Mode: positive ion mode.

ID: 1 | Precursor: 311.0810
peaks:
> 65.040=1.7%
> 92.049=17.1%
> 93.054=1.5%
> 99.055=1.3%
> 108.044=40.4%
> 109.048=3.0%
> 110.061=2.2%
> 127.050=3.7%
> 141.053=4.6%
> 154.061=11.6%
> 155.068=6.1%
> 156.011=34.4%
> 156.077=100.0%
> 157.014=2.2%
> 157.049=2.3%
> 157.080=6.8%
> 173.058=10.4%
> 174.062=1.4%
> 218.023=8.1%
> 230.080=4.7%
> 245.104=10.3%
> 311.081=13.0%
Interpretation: [M+H]+ of C12H14N4O4S, probably Sulfadimethoxine, COc1cc(NS(=O)(=O)c2ccc(N)cc2)nc(OC)n1. Likely class: Benzene and substituted derivatives. (p = 0.79). Elutes at 3.9 min.
Candidates for C12H14N4O4S [M+H]+, with the chance of each: Sulfadimethoxine, COc1cc(NS(=O)(=O)c2ccc(N)cc2)nc(OC)n1: 0.79 | sulphamoprine, COc1cc(OC)nc(NS(=O)(=O)c2ccc(N)cc2)n1: 0.09 | Sulfadoxine, COc1ncnc(NS(=O)(=O)c2ccc(N)cc2)c1OC: 0.05 | none of these: 0.07
Peaks: 311.081: C12H15N4O4S+ (precursor) | 245.104: C12H13N4O2+ | 218.023: C6H8N3O4S+ (piece *S(=O)(=O)Nc1cc(OC)nc(OC)n1) | 173.058: C9H7N3O+• | 156.077: C6H10N3O2+ (piece *Nc1cc(OC)nc(OC)n1) | 156.011: C6H6NO2S+ (piece *S(=O)(=O)c1ccc(N)cc1) | 154.061: C6H8N3O2+ (piece *Nc1cc(OC)nc(OC)n1) | 108.044: C6H6NO+ | 92.049: C6H6N+ (piece *c1ccc(N)cc1)

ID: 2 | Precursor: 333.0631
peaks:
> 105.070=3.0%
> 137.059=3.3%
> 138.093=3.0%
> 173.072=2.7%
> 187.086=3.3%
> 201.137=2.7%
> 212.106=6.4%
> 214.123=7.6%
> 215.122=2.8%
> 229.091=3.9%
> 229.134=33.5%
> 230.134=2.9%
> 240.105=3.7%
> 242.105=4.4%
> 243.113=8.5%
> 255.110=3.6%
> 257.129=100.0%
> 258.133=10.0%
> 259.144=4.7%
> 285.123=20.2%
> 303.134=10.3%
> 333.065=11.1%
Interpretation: The ion is C12H14N4NaO4S+. Another ion of the same compound would help confirm this. Some main peaks are unassigned, so the spectrum may be mixed. Elutes at 3.9 min.

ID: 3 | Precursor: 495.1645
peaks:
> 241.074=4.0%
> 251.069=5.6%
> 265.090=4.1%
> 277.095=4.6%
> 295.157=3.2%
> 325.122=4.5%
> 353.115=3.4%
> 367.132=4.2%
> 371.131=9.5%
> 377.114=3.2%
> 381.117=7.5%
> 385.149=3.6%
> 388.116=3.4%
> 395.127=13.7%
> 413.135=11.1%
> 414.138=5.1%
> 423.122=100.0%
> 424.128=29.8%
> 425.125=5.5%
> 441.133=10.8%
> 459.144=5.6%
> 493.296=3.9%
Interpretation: Ion formula probably C27H27O9+. (p = 0.52). Elutes at 3.9 min.
Peaks: 459.144: C27H23O7+ | 441.133: C27H21O6+ | 423.122: C27H19O5+ | 395.127: C26H19O4+ | 381.117: C18H21O9+ | 367.132: C25H19O3+ | 325.122: C23H17O2+

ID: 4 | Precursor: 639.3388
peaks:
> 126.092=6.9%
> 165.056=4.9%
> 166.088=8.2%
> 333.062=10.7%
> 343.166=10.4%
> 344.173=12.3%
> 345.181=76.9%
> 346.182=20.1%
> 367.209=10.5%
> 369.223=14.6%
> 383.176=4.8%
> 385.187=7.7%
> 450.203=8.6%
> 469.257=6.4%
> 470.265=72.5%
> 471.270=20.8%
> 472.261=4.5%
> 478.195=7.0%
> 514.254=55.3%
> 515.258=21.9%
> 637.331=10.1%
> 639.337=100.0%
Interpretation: Ion formula probably C34H47N4O8+. (p = 0.66). Elutes at 4.0 min.
Peaks: 514.254: C27H36N3O7+ | 472.261: C29H34N3O3+ | 470.265: C26H36N3O5+ | 450.203: C25H28N3O5+ | 369.223: C15H33N2O8+ | 367.209: C15H31N2O8+ | 345.181: C19H25N2O4+ | 344.173: C19H24N2O4+• | 343.166: C19H23N2O4+ | 126.092: C7H12NO+

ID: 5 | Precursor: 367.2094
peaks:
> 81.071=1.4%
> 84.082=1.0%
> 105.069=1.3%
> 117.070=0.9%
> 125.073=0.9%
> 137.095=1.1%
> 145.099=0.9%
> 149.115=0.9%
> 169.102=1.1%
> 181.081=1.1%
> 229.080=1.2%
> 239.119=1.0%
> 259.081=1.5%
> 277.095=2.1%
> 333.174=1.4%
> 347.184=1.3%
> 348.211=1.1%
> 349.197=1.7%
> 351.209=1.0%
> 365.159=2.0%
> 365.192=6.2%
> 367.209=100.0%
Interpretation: By mass alone: 117.070 C9H9+. Formula: undetermined. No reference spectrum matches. Elutes at 4.1 min.

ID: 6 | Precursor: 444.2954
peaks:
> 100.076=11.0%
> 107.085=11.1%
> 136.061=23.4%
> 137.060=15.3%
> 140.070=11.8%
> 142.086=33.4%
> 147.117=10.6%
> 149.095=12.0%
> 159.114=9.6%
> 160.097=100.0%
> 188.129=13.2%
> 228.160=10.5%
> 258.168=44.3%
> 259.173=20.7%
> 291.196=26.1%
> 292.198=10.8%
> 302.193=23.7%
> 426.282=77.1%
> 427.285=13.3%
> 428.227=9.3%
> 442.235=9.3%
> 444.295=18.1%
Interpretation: The ion is C23H42NO7+. This scan alone may not settle the call. (p = 0.95). Elutes at 4.1 min.
Peaks: 444.295: C23H42NO7+ (precursor) | 228.160: C12H22NO3+ | 188.129: C9H18NO3+ | 160.097: C7H14NO3+ | 147.117: C11H15+ | 142.086: C7H12NO2+ | 140.070: C7H10NO2+ | 137.060: C8H9O2+ | 136.061: C4H10NO4+ | 107.085: C8H11+ | 100.076: C5H10NO+

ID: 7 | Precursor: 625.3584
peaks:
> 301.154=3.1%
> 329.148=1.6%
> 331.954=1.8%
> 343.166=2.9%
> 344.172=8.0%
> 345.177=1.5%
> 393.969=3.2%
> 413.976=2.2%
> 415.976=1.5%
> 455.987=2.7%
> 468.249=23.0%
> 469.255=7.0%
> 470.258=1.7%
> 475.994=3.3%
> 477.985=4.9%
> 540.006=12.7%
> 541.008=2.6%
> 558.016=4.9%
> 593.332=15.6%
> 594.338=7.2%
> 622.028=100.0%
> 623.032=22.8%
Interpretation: The ion is C34H49N4O7+. This scan alone may not settle the call. Some main peaks are unassigned, so the spectrum may be mixed. Elutes at 4.2 min.

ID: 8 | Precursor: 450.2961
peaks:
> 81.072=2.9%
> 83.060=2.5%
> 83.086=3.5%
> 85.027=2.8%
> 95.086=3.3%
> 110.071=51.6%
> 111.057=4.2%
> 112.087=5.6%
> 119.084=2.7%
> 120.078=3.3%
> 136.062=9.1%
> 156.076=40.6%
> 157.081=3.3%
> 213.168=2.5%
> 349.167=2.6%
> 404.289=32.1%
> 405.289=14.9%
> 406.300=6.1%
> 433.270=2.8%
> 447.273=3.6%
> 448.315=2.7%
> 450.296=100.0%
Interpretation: Likely formula C24H39N3O5 ([M+H]+, ion C24H40N3O5+). Likely class: Carboxylic acids and derivatives. (p = 0.76). Elutes at 4.3 min.
Peaks: 450.296: C24H40N3O5+ (precursor) | 433.270: C24H37N2O5+ | 404.289: C23H38N3O3+ | 156.076: C6H10N3O2+ | 112.087: C5H10N3+ | 110.071: C5H8N3+ | 95.086: C7H11+ | 83.086: C6H11+ | 83.060: C4H7N2+

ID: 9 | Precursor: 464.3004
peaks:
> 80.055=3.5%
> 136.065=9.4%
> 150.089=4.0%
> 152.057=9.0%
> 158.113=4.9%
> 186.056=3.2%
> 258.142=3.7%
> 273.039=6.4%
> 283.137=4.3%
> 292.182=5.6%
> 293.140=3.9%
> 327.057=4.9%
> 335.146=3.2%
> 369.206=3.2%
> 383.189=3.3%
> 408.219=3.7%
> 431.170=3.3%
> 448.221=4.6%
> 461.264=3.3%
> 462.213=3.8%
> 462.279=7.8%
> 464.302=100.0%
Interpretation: Ion formula probably C26H42NO6+. This scan alone may not settle the call. Elutes at 4.3 min.

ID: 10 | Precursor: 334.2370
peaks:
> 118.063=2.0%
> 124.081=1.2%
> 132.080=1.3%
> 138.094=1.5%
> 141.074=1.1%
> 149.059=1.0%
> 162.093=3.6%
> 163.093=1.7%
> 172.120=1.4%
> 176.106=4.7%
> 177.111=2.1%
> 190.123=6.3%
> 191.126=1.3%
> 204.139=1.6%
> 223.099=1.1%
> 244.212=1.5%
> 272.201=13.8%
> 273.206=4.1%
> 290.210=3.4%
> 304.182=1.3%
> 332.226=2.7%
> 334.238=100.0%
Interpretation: The ion is C20H32NO3+. This scan alone may not settle the call. Elutes at 4.3 min.

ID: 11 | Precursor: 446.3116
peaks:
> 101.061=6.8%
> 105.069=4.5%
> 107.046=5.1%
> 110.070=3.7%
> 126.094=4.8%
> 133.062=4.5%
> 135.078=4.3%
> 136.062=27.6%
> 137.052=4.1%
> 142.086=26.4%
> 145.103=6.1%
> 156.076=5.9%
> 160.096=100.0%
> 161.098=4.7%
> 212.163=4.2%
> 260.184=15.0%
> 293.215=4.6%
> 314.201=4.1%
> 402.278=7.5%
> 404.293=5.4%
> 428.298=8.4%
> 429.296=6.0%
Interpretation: Ion formula probably C23H44NO7+. Another ion of the same compound would help confirm this. (p = 0.55). Elutes at 4.3 min.
Peaks: 160.096: C7H14NO3+ | 142.086: C7H12NO2+

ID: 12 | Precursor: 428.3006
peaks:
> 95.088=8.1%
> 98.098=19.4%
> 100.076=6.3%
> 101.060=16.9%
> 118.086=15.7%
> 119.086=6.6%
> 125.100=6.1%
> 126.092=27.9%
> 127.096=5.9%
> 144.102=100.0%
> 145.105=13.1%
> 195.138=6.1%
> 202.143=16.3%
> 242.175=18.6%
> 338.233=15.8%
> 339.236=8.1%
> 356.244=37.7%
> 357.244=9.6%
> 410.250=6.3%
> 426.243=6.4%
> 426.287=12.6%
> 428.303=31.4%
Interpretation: Ion formula probably C23H42NO6+. (p = 0.70). Elutes at 4.3 min.
Peaks: 428.303: C23H42NO6+ (precursor) | 357.244: C23H33O3+ | 356.244: C19H34NO5+ | 338.233: C19H32NO4+ | 242.175: C13H24NO3+ | 202.143: C10H20NO3+ | 195.138: C12H19O2+ | 144.102: C7H14NO2+ | 126.092: C7H12NO+ | 119.086: C9H11+ | 118.086: C5H12NO2+ | 101.060: C5H9O2+ | 100.076: C5H10NO+

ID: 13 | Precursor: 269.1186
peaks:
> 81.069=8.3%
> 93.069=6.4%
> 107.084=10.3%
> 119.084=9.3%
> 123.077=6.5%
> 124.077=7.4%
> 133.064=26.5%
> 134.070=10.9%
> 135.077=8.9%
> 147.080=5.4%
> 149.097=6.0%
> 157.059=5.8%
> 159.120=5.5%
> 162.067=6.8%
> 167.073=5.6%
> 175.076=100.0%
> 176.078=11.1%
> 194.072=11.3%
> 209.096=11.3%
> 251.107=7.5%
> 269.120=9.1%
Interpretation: Ion formula probably C17H17O3+. This scan alone may not settle the call. (p = 0.81). Elutes at 4.4 min.
Candidates for C17H18O4 [M+H-H2O]+, with the chance of each: Diphenolic acid, CC(CCC(=O)O)(c1ccc(O)cc1)c1ccc(O)cc1: 0.19 | none of these: 0.81
Peaks: 269.120: C17H17O3+ (precursor) | 251.107: C17H15O2+ | 209.096: C15H13O+ | 194.072: C14H10O+• | 175.076: C11H11O2+ | 149.097: C10H13O+ | 147.080: C10H11O+ | 93.069: C7H9+ | 81.069: C6H9+

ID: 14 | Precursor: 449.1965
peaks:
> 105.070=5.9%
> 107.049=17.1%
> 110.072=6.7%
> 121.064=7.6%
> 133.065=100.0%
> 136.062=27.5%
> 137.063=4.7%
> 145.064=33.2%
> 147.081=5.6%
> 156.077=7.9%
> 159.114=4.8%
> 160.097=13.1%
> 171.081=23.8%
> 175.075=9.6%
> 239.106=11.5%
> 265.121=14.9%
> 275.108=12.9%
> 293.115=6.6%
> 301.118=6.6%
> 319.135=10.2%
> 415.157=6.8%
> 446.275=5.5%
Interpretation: Likely formula C27H28O6 ([M+H]+, ion C27H29O6+). (p = 0.85). Elutes at 4.4 min.
Peaks: 275.108: C19H15O2+ | 239.106: C16H15O2+ | 175.075: C11H11O2+ | 171.081: C12H11O+ | 147.081: C10H11O+ | 145.064: C10H9O+ | 133.065: C9H9O+ | 121.064: C8H9O+ | 107.049: C7H7O+ | 105.070: C8H9+

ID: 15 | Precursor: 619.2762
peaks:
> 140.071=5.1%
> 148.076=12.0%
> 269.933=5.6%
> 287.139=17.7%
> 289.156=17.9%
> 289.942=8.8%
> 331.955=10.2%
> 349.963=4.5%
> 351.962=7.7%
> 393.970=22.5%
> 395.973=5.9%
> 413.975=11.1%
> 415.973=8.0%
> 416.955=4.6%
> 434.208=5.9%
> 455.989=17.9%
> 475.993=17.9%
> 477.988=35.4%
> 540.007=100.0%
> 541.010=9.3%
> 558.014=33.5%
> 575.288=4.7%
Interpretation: The ion is C33H39N4O8+. This scan alone may not settle the call. Some main peaks are unassigned, so the spectrum may be mixed. Elutes at 4.4 min.

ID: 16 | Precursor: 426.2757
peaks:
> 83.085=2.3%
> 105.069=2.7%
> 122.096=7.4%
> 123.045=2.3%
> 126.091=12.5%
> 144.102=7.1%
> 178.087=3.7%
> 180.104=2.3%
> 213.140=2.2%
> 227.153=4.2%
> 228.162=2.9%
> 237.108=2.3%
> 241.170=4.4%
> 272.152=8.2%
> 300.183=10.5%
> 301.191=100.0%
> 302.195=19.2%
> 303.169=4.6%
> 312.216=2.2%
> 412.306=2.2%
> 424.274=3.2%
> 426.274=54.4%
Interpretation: Ion formula probably C25H36N3O3+. (p = 0.69). Elutes at 4.5 min.
Peaks: 426.274: C25H36N3O3+ (precursor) | 301.191: C18H25N2O2+ | 300.183: C18H24N2O2+• | 241.170: C16H21N2+ | 227.153: C15H19N2+ | 144.102: C7H14NO2+ | 126.091: C7H12NO+ | 122.096: C8H12N+

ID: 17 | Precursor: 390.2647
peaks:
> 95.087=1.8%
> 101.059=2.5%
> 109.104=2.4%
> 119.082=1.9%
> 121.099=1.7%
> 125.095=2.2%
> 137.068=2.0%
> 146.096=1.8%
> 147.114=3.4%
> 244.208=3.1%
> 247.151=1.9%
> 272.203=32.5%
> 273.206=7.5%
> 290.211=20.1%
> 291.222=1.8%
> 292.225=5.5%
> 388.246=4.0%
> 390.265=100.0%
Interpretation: The ion is C23H36NO4+. This scan alone may not settle the call. Elutes at 4.5 min.

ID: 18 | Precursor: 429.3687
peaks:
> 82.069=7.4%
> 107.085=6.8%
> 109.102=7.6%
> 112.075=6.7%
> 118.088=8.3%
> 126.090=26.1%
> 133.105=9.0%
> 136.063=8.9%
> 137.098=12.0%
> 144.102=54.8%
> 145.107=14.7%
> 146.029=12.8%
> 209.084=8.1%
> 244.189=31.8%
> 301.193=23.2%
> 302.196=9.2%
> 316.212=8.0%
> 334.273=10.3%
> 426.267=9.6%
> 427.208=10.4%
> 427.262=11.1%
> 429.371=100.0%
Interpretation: By mass alone: 144.102 C7H14NO2+, 109.102 C8H13+. Formula: undetermined. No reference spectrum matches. Elutes at 4.5 min.

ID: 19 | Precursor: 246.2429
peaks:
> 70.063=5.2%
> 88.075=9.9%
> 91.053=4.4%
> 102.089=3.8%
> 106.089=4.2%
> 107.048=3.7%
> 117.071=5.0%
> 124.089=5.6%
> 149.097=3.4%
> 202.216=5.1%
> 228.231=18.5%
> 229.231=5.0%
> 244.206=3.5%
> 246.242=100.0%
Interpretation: The ion is C14H32NO2+. This scan alone may not settle the call. Elutes at 4.6 min.

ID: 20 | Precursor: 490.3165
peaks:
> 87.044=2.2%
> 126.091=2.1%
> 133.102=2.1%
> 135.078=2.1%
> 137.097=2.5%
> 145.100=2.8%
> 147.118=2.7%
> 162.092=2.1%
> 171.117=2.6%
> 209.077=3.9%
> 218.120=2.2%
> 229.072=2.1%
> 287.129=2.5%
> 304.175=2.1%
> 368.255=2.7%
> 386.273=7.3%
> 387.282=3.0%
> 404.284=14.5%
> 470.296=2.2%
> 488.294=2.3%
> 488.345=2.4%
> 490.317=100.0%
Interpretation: Ion formula probably C28H44NO6+. This scan alone may not settle the call. Elutes at 4.8 min.

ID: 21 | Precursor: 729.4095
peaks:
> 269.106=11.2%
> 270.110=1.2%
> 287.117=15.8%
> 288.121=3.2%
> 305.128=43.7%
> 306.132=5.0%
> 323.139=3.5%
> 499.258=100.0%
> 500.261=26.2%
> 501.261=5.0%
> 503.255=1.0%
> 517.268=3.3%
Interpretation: Candidate ion formulas, none certain: C41H58N2NaO8+ (score 0.15, explains 100%). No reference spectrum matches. Elutes at 4.8 min.

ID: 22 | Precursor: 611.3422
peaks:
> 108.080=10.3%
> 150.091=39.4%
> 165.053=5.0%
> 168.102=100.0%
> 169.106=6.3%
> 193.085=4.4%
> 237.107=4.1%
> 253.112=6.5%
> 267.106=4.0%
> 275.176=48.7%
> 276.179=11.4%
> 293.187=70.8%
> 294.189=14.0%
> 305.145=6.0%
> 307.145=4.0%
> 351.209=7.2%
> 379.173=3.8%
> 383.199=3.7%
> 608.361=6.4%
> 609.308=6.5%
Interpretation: Likely formula C33H46N4O7 ([M+H]+, ion C33H47N4O7+). This scan alone may not settle the call. (p = 0.71). Elutes at 4.9 min.
Peaks: 305.145: C11H21N4O6+ | 293.187: C16H25N2O3+ | 275.176: C16H23N2O2+ | 193.085: C11H13O3+ | 168.102: C9H14NO2+ | 150.091: C9H12NO+ | 108.080: C7H10N+

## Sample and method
Source: Ceratotherium simum simum
Instrument: maXis
Preparation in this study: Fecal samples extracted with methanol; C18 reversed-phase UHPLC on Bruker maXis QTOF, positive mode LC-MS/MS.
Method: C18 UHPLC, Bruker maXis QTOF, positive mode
Extract: methanol
Material: feces
Data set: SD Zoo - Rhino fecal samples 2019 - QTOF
